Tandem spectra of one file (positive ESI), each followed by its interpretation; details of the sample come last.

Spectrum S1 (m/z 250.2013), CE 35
57.034 / 100 C3H5O+ | 59.049 / 44 C3H7O+ | 65.882 / 6 | 66.030 / 7 | 94.930 / 9 | 99.081 / 9 C6H11O+ | 112.896 / 7 | 115.076 / 8 C6H11O2+ | 121.076 / 7 | 157.123 / 16 C9H17O2+ loss of C3H11NO2 | 176.876 / 25 | 241.172 / 8
What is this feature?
Ion formula probably C12H28NO4+. Estimated probability 0.67. Retention 770 s.
Candidates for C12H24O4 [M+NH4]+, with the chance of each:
C=CCOCC(C)OCC(C)OCC(C)O: 0.31
2-[2-(2-prop-2-enoxypropoxy)propoxy]propan-1-ol, C=CCOC(C)COC(C)COC(C)CO: 0.05
something else: 0.64

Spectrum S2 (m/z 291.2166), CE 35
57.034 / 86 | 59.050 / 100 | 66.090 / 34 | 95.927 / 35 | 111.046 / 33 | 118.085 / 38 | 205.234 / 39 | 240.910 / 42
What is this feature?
Ion formula probably C15H31O5+. Much of the strong signal is not assigned to this ion. Retention 771 s.

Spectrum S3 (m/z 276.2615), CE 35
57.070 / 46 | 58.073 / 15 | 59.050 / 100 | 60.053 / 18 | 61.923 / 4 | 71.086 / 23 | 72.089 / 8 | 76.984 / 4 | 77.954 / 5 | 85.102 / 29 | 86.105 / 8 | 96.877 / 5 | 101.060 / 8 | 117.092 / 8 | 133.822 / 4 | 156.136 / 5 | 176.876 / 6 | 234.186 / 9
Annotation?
Ion C16H35O3+, likely [M+H]+ of C16H34O3; structure open. The selected precursor is its M+1 isotope peak. Estimated probability 0.92. Retention 771 s.

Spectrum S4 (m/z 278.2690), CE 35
57.070 / 36 C4H9+ | 59.050 / 100 C3H7O+ | 65.883 / 2 | 71.086 / 35 C5H11+ | 85.102 / 26 C6H13+ | 103.076 / 72 C5H11O2+ | 121.086 / 14 C5H13O3+ | 121.849 / 2 | 149.024 / 10 | 219.058 / 5 | 230.923 / 2
Best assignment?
[M+NH4]+ of C15H32O3; a weak lead is 1-[2-(2-methoxyethoxy)ethoxy]decane, CCCCCCCCCCOCCOCCOC or something close to it. Class: Organooxygen compounds. Estimated probability 0.52. Retention 771 s.
Candidates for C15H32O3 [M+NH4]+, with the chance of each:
1-[2-(2-methoxyethoxy)ethoxy]decane, CCCCCCCCCCOCCOCCOC: 0.52
2-(1-decoxypropan-2-yloxy)ethanol, CCCCCCCCCCOCC(C)OCCO: 0.04
something else: 0.44

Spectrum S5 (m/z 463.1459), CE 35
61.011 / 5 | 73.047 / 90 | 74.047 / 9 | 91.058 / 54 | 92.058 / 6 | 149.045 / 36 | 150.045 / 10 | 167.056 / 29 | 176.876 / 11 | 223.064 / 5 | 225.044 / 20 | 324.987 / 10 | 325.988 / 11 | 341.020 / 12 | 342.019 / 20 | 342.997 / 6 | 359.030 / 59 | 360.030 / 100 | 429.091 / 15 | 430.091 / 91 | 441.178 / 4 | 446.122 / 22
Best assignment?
Reads as siloxane background ion. Estimated probability 0.95. Retention 772 s.

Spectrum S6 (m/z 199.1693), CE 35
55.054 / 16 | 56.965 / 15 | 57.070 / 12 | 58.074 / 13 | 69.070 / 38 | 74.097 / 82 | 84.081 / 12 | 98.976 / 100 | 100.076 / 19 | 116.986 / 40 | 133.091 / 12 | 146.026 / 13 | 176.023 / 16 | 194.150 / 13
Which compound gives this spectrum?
Unassigned. The spectrum may be mixed. Retention 772 s.

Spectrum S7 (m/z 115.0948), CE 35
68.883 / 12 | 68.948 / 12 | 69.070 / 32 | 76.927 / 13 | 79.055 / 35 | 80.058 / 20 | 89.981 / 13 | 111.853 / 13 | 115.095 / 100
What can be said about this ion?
Composition C6H12NO+; not identified further. The selected precursor is its M+1 isotope peak. The spectrum may be mixed. Retention 772 s.

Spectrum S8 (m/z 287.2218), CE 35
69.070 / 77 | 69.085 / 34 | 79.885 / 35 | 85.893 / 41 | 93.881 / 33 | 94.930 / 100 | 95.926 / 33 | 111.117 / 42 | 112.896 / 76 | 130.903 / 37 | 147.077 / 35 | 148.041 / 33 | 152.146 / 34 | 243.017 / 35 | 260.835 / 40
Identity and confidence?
Ion formula probably C16H31O4+. Much of the strong signal is not assigned to this ion. Retention 772 s.

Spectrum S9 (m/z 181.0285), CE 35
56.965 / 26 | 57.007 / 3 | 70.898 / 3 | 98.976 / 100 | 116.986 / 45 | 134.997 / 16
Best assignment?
Reads as inorganic or metal-containing ion. Estimated probability 0.80. Retention 772 s.

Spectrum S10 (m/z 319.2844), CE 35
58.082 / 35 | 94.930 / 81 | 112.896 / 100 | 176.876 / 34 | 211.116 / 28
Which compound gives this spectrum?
Ion formula probably C18H39O4+. This ion alone may not settle the call. Much of the strong signal is not assigned to this ion. Retention 772 s.

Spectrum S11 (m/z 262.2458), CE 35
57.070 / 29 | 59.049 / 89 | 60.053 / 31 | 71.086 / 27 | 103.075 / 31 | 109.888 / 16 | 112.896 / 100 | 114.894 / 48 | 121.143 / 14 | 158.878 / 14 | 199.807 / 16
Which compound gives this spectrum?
Composition C15H33O3+; not identified further. The selected precursor is its M+1 isotope peak. Retention 773 s.

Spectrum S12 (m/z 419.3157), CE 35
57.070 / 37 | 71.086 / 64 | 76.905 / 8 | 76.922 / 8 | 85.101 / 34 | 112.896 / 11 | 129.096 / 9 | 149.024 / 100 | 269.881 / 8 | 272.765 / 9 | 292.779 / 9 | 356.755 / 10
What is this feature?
Tentative formulas, best first: C26H43O4+ (56% of fragment height). The first would be C26H42O4 as [M+H]+. Under C26H43O4+: main product ions: 149.024 C8H5O3+, 85.101 C6H13+, 71.086 C5H11+, 57.070 C4H9+. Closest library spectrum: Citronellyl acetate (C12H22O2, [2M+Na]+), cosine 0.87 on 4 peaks; too weak to name it. Retention 774 s.

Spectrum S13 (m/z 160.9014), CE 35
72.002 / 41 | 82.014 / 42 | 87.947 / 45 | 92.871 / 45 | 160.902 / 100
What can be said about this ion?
Reads as inorganic or metal-containing ion. A better scan would help confirm this. Estimated probability 0.78. Retention 774 s.

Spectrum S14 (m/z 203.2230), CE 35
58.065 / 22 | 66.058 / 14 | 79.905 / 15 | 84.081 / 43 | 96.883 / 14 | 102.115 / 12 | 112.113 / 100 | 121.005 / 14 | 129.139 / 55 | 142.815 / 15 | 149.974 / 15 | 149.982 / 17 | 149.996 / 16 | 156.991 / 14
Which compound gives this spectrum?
Composition C10H27N4+; not identified further. A better scan would help confirm this. Much of the strong signal is not assigned to this ion. Retention 774 s.

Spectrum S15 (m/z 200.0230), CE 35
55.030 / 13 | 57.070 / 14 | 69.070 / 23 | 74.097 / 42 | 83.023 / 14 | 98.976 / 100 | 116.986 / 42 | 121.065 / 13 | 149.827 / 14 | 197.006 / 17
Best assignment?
Reads as inorganic or metal-containing ion. Estimated probability 0.80. Retention 775 s.

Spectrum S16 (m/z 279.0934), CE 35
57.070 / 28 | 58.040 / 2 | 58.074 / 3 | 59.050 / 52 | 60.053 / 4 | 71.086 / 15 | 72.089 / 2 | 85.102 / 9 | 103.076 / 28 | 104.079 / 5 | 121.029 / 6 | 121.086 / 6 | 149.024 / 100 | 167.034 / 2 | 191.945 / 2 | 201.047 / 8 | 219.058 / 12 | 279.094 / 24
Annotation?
Ion formula probably C18H16OP+. Much of the strong signal is not assigned to this ion. The spectrum may be mixed. Retention 775 s.

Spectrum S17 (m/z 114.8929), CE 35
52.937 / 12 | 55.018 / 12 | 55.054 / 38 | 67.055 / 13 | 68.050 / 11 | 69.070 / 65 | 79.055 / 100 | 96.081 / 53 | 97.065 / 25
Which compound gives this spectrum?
No annotation. The spectrum may be mixed. Retention 775 s.

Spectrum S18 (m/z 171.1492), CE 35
55.054 / 29 C4H7+ | 72.045 / 100 C3H6NO+ loss of C6H13N | 83.086 / 21 C6H11+ loss of C3H8N2O | 89.071 / 37 C3H9N2O+ loss of C6H10 | 94.930 / 24 | 98.096 / 15 C6H12N+ loss of C3H7NO | 112.896 / 30 | 149.058 / 17 | 171.150 / 56 C9H19N2O+ (precursor)
What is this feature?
Tentatively 3-Cyclohexyl-1,1-dimethylurea, CN(C)C(=O)NC1CCCCC1 (C9H18N2O, [M+H]+). Estimated probability 0.60. Retention 775 s.
Candidates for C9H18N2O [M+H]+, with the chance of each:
3-Cyclohexyl-1,1-dimethylurea, CN(C)C(=O)NC1CCCCC1: 0.60
N,N,4,4,6-pentamethyl-5,6-dihydro-1,3-oxazin-2-amine, CC1CC(C)(C)N=C(N(C)C)O1: 0.05
something else: 0.35

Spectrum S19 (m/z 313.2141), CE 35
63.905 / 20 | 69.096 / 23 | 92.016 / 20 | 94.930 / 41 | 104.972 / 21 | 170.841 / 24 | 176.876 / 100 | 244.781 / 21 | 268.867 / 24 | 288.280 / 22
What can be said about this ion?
Composition C16H34KO3+; not identified further. This ion alone may not settle the call. Much of the strong signal is not assigned to this ion. Retention 775 s.

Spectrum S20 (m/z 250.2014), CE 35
57.034 / 100 C3H5O+ | 59.049 / 35 C3H7O+ | 94.930 / 8 | 115.076 / 7 C6H11O2+ | 157.123 / 7 C9H17O2+ loss of C3H11NO2 | 176.876 / 18
What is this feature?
Ion formula probably C12H28NO4+. Estimated probability 0.67. Retention 775 s.
Candidates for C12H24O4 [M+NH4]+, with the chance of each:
C=CCOCC(C)OCC(C)OCC(C)O: 0.31
2-[2-(2-prop-2-enoxypropoxy)propoxy]propan-1-ol, C=CCOC(C)COC(C)COC(C)CO: 0.05
something else: 0.64

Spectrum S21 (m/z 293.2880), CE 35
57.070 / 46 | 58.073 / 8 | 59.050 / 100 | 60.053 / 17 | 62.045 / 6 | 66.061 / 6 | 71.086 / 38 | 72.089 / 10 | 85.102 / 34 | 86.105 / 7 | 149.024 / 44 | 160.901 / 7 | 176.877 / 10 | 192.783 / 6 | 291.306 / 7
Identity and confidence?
Ion C16H38NO3+, likely [M+NH4]+ of C16H34O3; structure open. The selected precursor is its M+1 isotope peak. Estimated probability 0.89. Retention 775 s.

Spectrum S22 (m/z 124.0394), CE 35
58.025 / 10 | 80.050 / 54 C5H6N+ loss of CO2 | 96.045 / 22 C5H6NO+ loss of CO | 124.040 / 100 C6H6NO2+ (precursor)
What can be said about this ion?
Ion C6H6NO2+, likely [M+H]+ of C6H5NO2; structure open. Estimated probability 0.83. Retention 776 s.
Candidates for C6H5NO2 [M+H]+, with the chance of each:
nicotinic acid, O=C(O)c1cccnc1: 0.48
Isonicotinic acid, O=C(O)c1ccncc1: 0.28
5H-[1,4]dioxino[2,3-b]pyrrole, C1=COc2[nH]ccc2O1: 0.03
something else: 0.21

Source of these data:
Sample origin: Vibrio cholerae
Instrument: Thermo Fusion Orbitrap
Sample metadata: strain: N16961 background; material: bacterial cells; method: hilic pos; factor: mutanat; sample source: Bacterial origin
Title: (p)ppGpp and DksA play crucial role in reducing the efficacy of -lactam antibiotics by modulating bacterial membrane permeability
